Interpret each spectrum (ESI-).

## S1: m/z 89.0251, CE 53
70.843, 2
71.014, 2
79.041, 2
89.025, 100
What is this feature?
Likely formula C3H6O3 ([M-H]-, ion C3H5O3-). Observed at 1.3 min.

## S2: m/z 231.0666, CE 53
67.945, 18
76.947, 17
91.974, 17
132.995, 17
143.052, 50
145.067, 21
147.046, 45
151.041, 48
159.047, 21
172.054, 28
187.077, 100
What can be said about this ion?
Precursor loses CO2 to 187.077, C3H2O3 to 145.067. Observed at 1.3 min.

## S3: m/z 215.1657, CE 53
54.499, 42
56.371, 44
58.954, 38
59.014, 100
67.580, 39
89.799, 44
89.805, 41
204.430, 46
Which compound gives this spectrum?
Best ion formula, uncertain: C12H23O3-. Possibly formed in the source. Some main peaks are unassigned, so the spectrum may be mixed. Observed at 1.3 min.

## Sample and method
Source: Rattus norvegicus
Mass spectrometer: Thermo Q Exactive Orbitrap
Study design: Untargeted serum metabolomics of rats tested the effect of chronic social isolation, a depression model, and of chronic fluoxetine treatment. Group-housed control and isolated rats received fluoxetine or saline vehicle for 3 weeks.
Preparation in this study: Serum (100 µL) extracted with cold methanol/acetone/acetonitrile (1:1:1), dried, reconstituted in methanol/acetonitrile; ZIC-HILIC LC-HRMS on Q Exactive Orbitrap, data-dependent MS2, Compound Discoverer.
This injection: treatment: vehicle (saline); time: 3 weeks treatment; health: control (group housed); material: serum
Dataset: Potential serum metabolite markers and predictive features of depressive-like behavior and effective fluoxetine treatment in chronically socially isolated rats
